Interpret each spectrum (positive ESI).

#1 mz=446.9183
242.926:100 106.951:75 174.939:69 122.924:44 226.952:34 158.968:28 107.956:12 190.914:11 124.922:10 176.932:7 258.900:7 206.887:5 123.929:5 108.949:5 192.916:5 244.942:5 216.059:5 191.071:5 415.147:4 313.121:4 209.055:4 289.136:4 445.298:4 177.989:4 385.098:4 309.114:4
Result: Likely inorganic or metal-containing ion. It comes off at 71 s.

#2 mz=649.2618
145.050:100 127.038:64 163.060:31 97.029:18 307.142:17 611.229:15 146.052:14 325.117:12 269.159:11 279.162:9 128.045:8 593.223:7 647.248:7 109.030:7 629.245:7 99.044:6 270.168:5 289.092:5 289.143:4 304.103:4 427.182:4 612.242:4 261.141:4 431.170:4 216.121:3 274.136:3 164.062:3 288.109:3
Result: Formula candidates: C36H41O11+ (score 0.24, explains 92%). It comes off at 95 s.

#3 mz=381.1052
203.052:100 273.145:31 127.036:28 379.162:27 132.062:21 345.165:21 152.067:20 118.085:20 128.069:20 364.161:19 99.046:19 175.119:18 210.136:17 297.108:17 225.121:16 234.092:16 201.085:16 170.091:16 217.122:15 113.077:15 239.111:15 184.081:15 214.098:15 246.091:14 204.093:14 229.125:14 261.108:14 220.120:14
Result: Low-mass fragments fit 118.085 C5H12NO2+, 99.046 C5H7O2+. It comes off at 97 s.

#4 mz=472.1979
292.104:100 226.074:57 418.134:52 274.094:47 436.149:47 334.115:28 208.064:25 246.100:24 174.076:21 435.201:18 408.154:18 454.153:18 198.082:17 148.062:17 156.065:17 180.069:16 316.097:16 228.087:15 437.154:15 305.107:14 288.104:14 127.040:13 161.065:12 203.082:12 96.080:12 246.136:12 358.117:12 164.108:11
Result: Formula candidates: C18H35NO11P+ (score 0.09, explains 92%). It comes off at 112 s.

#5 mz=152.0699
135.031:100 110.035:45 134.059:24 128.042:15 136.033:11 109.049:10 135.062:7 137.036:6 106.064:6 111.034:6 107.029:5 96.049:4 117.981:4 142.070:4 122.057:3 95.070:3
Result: Tentative composition C8H10NO2+. It comes off at 134 s.

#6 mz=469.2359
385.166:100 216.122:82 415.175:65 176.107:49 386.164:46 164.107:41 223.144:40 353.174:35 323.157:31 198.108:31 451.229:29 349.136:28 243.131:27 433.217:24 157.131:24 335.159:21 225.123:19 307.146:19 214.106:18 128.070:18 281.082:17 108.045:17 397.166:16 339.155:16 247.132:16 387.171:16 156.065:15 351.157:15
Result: Losses from the precursor: H2O to 451.229, 2 H2O to 433.217. It comes off at 145 s.

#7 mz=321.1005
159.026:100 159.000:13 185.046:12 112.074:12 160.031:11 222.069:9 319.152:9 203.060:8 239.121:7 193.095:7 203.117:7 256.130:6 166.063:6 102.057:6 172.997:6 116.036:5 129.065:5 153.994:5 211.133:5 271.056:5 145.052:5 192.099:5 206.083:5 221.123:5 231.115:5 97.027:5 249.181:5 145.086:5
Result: Low-mass fragments fit 102.057 C4H8NO2+. Formula candidates: C14H17N4O3S+ (score 0.33, explains 87%). It comes off at 153 s.

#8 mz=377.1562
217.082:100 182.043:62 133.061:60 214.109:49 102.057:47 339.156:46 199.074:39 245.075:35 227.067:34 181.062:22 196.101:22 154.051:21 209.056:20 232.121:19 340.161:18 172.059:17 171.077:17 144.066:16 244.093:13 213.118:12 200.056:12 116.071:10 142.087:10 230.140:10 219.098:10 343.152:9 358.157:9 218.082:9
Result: Low-mass fragments fit 116.071 C5H10NO2+, 102.057 C4H8NO2+. It comes off at 158 s.

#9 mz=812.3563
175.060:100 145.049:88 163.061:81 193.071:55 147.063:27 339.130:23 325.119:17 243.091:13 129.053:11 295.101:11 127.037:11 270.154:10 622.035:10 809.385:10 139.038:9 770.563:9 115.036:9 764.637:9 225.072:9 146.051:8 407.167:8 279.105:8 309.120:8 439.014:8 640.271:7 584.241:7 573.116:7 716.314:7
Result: Tentative composition C35H58NO20+. It comes off at 162 s.
Assigned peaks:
  716.314 C33H50NO16+ (loss of C2H8O4)
  640.271 C23H46NO19+
  584.241 C20H42NO18+
  439.014 C17H11O14+
  339.130 C13H23O10+
  325.119 C23H17O2+
  309.120 C12H21O9+
  295.101 C11H19O9+
  270.154 C10H24NO7+
  193.071 C7H13O6+
  175.060 C7H11O5+
  163.061 C6H11O5+
  145.049 C6H9O4+
  139.038 C7H7O3+
  129.053 C6H9O3+

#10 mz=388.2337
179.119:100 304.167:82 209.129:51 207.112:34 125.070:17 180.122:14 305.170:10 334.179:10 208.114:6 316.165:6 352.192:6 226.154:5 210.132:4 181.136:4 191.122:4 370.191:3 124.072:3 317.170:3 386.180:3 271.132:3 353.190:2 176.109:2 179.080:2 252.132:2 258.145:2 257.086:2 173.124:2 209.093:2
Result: Likely metal adduct ion. It comes off at 230 s.

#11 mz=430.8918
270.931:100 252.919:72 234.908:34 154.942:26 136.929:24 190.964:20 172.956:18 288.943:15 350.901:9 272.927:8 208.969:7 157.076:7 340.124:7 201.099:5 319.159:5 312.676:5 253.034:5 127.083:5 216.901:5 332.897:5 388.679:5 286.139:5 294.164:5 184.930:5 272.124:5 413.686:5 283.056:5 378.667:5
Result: Likely inorganic or metal-containing ion. It comes off at 315 s.

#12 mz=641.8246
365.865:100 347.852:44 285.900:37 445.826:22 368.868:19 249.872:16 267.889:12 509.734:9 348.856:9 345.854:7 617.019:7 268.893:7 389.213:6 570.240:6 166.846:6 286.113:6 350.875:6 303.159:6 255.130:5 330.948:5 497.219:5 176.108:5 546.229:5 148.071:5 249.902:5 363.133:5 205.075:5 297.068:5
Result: Likely inorganic or metal-containing ion. It comes off at 328 s.

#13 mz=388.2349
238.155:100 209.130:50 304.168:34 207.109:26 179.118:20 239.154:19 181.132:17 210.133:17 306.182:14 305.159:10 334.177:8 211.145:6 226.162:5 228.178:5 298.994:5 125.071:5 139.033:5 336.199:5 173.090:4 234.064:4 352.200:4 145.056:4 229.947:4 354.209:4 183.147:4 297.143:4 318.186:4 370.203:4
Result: Likely metal adduct ion. It comes off at 351 s.

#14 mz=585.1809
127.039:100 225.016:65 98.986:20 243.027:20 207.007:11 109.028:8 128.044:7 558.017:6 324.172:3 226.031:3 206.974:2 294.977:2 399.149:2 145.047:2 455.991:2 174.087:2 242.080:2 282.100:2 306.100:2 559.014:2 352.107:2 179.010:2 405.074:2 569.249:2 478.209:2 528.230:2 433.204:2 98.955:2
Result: Formula candidates: C24H34NaO15+ (score 0.17, explains 90%). It comes off at 355 s.

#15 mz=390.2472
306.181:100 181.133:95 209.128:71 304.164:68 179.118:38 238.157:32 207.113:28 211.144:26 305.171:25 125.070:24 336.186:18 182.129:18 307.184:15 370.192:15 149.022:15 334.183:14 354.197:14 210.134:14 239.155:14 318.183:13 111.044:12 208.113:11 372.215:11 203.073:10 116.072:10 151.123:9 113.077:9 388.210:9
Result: Losses from the precursor: C4H8 to 334.183. Low-mass fragments fit 116.072 C5H10NO2+. It comes off at 376 s.

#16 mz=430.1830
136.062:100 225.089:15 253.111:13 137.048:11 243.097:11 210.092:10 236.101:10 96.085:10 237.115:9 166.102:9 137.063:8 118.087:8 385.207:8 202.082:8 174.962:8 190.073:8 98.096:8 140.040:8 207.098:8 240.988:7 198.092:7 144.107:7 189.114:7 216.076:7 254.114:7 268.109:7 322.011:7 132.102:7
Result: Low-mass fragments fit 118.087 C5H12NO2+, 98.096 C6H12N+. It comes off at 385 s.

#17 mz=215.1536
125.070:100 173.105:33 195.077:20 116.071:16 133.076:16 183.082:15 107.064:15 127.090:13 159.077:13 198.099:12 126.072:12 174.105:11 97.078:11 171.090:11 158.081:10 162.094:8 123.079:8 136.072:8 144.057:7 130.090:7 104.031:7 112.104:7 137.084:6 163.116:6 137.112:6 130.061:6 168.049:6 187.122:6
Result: Losses from the precursor: C3H6 to 173.105. Low-mass fragments fit 116.071 C5H10NO2+. It comes off at 492 s.

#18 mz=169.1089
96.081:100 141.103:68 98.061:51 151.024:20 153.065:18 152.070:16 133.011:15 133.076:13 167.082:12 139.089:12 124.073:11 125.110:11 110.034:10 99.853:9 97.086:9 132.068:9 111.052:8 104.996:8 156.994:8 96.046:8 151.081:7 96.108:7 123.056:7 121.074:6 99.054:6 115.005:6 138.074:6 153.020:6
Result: Low-mass fragments fit 96.081 C6H10N+. Formula candidates: C7H13N4O+ (score 0.10, explains 47%). It comes off at 497 s.

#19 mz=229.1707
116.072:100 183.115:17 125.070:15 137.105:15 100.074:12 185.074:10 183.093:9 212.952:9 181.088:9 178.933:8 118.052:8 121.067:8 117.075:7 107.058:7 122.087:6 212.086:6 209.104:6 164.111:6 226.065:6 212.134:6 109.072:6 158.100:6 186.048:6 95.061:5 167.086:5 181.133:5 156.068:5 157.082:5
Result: Low-mass fragments fit 95.061 C5H7N2+. It comes off at 500 s.

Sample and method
Study organism: Colostethus panamansis
Instrument: maXis
Run details: medium: R2A broth; extract: ethyl acetate; setting: ventral skin
Title: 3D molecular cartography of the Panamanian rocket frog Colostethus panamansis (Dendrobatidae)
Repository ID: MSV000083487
